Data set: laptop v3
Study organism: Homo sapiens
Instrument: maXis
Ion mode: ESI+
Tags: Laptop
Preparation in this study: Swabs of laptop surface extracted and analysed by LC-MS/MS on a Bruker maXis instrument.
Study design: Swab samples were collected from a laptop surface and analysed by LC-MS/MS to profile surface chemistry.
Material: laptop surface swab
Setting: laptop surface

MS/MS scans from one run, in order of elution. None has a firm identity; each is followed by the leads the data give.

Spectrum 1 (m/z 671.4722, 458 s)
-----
  80.9005  66
  97.0978  174
  107.0895  126
  111.0781  74
  115.0639  54
  125.0969  374 = C8H13O+
  126.1026  115
  138.0991  54
  153.0923  119
  171.1007  272 = C9H15O3+
  172.1077  77
  189.1147  65
  224.2009  57
  227.1288  999 = C12H19O4+
  228.1311  108
  245.1384  117 = C12H21O5+
  246.1462  71
  267.1334  90
  333.1859  54 = C23H25O2+
  379.2162  55
  397.2229  345 = C21H33O7+
  398.2247  162
  399.2173  95
  401.2251  58
  402.9225  56
  415.2331  184 = C21H35O8+
  416.2394  112 = C21H36O8+•
  417.2292  70
  465.3522  53
  483.3698  300 = C28H51O6+
  484.3734  131
  631.4338  58
  642.4252  73
  653.4709  284
  667.4659  55
  669.4328  97
-----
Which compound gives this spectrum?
Ion formula probably C37H67O10+.

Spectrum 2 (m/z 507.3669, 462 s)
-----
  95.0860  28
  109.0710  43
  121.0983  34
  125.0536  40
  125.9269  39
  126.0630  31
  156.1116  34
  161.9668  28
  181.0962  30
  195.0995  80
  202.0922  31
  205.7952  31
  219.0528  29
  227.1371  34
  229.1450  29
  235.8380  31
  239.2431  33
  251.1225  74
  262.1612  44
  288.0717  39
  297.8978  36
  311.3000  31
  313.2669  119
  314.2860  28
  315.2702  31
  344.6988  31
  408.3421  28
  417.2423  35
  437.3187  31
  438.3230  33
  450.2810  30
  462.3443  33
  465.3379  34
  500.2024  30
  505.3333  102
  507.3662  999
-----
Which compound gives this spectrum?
Losses from the precursor: CH3NO to 462.3443. Small ions: 95.0860 C7H11+. Formula: undetermined. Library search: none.

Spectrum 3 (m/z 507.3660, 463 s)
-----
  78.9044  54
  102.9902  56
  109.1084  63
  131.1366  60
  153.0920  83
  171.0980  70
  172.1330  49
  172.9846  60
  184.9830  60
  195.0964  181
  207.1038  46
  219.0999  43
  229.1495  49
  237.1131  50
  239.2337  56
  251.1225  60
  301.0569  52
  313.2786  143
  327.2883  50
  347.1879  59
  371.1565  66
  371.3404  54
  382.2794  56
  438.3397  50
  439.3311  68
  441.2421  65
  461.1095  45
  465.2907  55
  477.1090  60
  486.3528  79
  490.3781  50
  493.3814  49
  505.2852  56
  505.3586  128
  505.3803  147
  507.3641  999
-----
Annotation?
Ion formula probably C28H52NaO6+. The call may need more than this one scan.

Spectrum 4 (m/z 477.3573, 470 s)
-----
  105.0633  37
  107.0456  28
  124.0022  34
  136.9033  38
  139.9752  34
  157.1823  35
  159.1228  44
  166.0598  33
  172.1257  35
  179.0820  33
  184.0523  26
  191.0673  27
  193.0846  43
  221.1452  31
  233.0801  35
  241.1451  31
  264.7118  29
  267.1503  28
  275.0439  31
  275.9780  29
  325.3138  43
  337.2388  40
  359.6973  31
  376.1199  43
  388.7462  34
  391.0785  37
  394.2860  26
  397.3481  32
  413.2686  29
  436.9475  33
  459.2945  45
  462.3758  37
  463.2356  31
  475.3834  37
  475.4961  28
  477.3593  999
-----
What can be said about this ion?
Ion formula probably C29H49O5+. This scan alone may not settle the call.

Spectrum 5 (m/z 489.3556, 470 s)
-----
  49.9971  97
  50.9761  51
  97.0685  53
  105.0776  66
  111.0825  51
  115.9317  61
  121.0987  57
  129.0662  52
  130.8661  52
  169.9983  45
  195.9049  53
  230.1055  53
  231.1050  67
  233.1166  999 = C14H17O3+
  234.1187  170
  235.1318  111 = C14H19O3+
  250.1707  50
  364.9205  60
  390.2964  56
  429.2896  45
  438.3286  46
  462.3031  62
  473.3591  58
  487.3416  75
  487.3732  108
  487.5918  45
  487.8289  72
  489.3574  193 = C30H49O5+ (precursor)
-----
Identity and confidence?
Ion formula probably C30H49O5+. This scan alone may not settle the call. (p = 0.81)

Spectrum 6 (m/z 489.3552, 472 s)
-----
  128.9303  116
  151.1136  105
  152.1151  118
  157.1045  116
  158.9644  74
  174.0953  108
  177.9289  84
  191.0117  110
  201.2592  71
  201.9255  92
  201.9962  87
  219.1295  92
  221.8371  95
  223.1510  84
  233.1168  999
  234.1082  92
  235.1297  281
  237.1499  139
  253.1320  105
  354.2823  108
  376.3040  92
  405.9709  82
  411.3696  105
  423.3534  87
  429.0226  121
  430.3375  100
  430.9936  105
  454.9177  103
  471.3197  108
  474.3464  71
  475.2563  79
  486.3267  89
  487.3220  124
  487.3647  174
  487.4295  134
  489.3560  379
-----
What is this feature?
Ion formula probably C30H49O5+. This scan alone may not settle the call. Some main peaks are unassigned, so the spectrum may be mixed.

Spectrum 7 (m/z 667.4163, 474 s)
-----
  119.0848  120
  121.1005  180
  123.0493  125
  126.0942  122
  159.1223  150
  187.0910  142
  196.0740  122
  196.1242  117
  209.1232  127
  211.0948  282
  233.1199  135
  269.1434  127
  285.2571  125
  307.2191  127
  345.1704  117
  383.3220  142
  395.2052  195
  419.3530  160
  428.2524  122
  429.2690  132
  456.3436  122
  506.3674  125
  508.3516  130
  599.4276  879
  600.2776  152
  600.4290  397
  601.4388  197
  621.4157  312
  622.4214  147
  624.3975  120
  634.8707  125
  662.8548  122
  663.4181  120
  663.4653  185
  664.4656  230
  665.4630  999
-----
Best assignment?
Small ions: 121.1005 C9H13+, 119.0848 C9H11+. Formula: undetermined. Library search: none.

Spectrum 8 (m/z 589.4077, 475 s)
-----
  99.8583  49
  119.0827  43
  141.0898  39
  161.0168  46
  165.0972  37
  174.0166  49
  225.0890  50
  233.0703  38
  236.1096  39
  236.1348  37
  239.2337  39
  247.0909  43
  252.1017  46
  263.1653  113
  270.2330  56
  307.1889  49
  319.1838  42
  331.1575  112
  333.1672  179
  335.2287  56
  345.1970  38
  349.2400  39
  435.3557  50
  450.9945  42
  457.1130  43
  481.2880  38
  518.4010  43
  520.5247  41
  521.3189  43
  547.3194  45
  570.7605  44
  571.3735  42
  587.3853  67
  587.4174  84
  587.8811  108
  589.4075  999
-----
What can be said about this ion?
Ion formula probably C35H57O7+. This scan alone may not settle the call.

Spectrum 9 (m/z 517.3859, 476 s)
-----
  105.0691  51 = C8H9+
  108.0888  69
  109.0648  57 = C7H9O+
  117.0645  55
  117.1312  53
  132.1587  58
  133.0953  48
  136.9517  79
  137.0168  60
  151.0696  48
  161.0949  71
  179.1536  72
  180.0967  55
  184.8943  47
  190.1195  69
  207.0980  54 = C10H16NaO3+
  213.8949  64
  219.1058  62
  233.1168  104 = C14H17O3+
  234.1188  62
  235.1254  54
  252.2973  64
  261.1466  999 = C14H22NaO3+
  262.1498  143
  263.1295  84
  263.1685  129
  285.1027  66
  362.2689  51
  455.3884  53 = C29H52NaO2+
  458.2998  53
  480.3503  55
  514.3907  61
  514.4268  55
  514.4584  53
  515.3569  97
  517.3816  292 = C30H54NaO5+ (precursor)
-----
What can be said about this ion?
C30H54NaO5+; most likely C30H54O5 as [M+Na]+. No structure assigned. This scan alone may not settle the call. (p = 0.92)

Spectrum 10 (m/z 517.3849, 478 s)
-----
  52.9585  32
  104.0626  39
  113.8553  29
  130.0776  38
  140.1443  39
  145.1010  124 = C11H13+
  148.8076  29
  155.0921  42
  164.1201  29
  177.0913  43 = C11H13O2+
  196.9578  38
  207.0981  28
  209.0141  40
  217.0826  32
  223.0975  35
  232.1393  28
  233.1223  35
  235.1345  29
  236.1252  30
  260.9200  31
  261.1465  999 = C14H22NaO3+
  262.1476  224
  263.1521  60
  277.1710  32
  337.2086  32
  339.0955  34
  353.8669  38
  441.3417  31
  441.3884  33
  450.3275  29
  451.2601  29
  479.3617  29
  496.1194  30
  514.4336  32
  515.3594  93
  517.3878  377 = C30H54NaO5+ (precursor)
-----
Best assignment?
C30H54NaO5+; most likely C30H54O5 as [M+Na]+. No structure assigned. This scan alone may not settle the call. (p = 0.89)

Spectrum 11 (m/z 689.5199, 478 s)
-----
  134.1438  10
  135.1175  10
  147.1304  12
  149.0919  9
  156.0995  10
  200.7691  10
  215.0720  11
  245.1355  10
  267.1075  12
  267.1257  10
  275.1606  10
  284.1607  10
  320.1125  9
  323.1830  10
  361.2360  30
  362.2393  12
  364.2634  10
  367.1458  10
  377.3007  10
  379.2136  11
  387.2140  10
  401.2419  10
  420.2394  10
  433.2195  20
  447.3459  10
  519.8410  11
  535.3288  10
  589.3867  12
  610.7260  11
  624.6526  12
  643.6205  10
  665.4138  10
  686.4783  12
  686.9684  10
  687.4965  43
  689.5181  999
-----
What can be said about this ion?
Small ions: 149.0919 C5H13N2O3+, 135.1175 C10H15+. Formula: undetermined. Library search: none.

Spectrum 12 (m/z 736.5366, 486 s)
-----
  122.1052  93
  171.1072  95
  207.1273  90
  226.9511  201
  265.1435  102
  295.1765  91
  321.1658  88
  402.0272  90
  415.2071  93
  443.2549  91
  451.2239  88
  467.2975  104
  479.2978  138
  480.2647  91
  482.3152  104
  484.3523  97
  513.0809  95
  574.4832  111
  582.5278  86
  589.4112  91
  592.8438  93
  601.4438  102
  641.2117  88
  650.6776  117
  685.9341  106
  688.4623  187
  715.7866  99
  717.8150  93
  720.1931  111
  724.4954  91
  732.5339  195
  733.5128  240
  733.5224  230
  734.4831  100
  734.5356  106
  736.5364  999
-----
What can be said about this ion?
Ion formula probably C40H75NNaO9+. This ion alone may not settle the call.

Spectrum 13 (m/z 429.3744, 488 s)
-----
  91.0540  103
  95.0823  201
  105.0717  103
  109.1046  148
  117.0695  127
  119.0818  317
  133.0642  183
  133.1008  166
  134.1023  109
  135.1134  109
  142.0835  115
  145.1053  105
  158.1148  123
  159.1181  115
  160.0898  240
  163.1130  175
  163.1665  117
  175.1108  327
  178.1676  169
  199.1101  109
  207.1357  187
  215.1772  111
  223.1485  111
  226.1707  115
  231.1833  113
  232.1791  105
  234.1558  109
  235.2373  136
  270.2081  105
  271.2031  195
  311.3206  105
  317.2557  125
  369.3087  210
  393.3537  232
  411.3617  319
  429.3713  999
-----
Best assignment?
Ion formula probably C29H49O2+.

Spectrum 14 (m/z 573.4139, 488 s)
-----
  63.9318  21
  147.1147  21
  152.1104  21
  167.1042  23
  184.1088  22
  204.2183  25
  240.7930  21
  291.1581  44
  315.1623  32
  317.1721  999 = C17H26NaO4+
  318.1770  318
  319.1775  45
  345.2203  22
  350.2782  23
  566.3804  22
  571.3128  32
  571.3977  22
  571.4522  64
  573.4165  234 = C33H58NaO6+ (precursor)
-----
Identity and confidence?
C33H58NaO6+; most likely C33H58O6 as [M+Na]+. No structure assigned. (p = 0.87)

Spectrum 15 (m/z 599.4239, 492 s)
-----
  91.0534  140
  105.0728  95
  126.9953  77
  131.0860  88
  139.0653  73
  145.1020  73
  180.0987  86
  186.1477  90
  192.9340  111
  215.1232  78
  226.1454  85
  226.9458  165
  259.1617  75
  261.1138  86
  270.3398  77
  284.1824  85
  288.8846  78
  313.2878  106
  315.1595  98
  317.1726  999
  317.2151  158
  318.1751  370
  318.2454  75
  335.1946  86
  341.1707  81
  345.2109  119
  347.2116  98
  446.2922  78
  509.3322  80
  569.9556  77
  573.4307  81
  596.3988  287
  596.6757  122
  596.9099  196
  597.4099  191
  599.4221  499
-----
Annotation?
Ion formula probably C35H60NaO6+. This scan alone may not settle the call.
